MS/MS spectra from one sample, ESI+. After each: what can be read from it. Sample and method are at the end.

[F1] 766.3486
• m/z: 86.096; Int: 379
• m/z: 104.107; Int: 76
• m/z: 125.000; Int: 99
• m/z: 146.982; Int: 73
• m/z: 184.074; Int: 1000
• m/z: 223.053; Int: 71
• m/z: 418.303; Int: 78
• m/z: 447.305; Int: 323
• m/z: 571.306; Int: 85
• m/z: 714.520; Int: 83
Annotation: Small ions: 104.107 C5H14NO+, 86.096 C5H12N+. No confident formula. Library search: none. It comes off at 7.2 min.

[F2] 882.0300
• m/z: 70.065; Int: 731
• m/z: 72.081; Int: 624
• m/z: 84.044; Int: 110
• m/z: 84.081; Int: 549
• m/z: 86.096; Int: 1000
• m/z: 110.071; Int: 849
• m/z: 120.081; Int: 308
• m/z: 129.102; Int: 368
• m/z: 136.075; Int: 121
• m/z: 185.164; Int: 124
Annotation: Small ions: 136.075 C8H10NO+, 129.102 C6H13N2O+, 120.081 C8H10N+, 110.071 C5H8N3+, 86.096 C5H12N+, 84.081 C5H10N+, 84.044 C4H6NO+, 72.081 C4H10N+, 70.065 C4H8N+. Possible markers: 120.081 (phenylalanine immonium), 110.071 (histidine immonium), 84.081 (lysine or pipecolate immonium). No confident formula. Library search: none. It comes off at 4.8 min.

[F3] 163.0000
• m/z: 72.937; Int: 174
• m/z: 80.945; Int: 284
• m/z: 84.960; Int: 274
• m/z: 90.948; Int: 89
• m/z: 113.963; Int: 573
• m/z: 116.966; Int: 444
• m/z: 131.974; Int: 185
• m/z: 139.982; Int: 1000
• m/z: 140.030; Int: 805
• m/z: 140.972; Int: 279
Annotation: Reads as inorganic or metal-containing ion. Confidence 0.80. It comes off at 12.2 min.

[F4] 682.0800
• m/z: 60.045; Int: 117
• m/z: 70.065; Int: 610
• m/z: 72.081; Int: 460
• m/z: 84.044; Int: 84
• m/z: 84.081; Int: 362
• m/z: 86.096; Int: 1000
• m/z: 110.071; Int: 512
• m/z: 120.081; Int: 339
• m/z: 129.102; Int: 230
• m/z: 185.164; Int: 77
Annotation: Small ions: 129.102 C6H13N2O+, 120.081 C8H10N+, 110.071 C5H8N3+, 86.096 C5H12N+, 84.081 C5H10N+, 84.044 C4H6NO+, 72.081 C4H10N+, 70.065 C4H8N+, 60.045 C2H6NO+. Possible markers: 120.081 (phenylalanine immonium), 110.071 (histidine immonium), 86.096 (leucine or isoleucine immonium). No confident formula. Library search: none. It comes off at 4.4 min.

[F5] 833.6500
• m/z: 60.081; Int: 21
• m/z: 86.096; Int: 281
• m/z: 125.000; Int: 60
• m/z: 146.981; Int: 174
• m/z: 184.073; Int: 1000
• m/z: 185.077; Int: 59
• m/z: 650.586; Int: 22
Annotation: Best ion formula, uncertain: C47H91N2NaO6P+. Confidence 0.67. It comes off at 8.2 min.
Peaks:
86.096 C5H12N+
146.981 C2H5NaO4P+

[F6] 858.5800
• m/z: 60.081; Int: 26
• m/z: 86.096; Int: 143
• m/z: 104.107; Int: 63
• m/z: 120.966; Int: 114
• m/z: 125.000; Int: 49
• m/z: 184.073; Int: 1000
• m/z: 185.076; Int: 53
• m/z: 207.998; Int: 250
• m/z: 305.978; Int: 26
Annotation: Small ions: 104.107 C5H14NO+, 86.096 C5H12N+. No confident formula. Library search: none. It comes off at 8.8 min.

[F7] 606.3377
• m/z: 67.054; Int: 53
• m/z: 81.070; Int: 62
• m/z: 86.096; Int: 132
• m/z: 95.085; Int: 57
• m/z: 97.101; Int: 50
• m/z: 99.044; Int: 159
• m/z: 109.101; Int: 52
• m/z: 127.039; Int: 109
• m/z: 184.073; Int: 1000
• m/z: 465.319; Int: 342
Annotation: Mass differences fit C2H8NO4P to 465.319. Small ions: 127.039 C6H7O3+, 109.101 C8H13+, 99.044 C5H7O2+, 95.085 C7H11+, 86.096 C5H12N+, 81.070 C6H9+, 67.054 C5H7+. Candidate ion formulas, none certain: C29H53NO10P+, score 0.40. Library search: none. It comes off at 7.0 min.

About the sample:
Species: Mus musculus
Instrument: Q Exactive
Preparation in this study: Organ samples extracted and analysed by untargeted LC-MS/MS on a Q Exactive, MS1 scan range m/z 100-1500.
Material: heart
Sex: female
Dataset: ABX 3D Mouse Plates 22-28
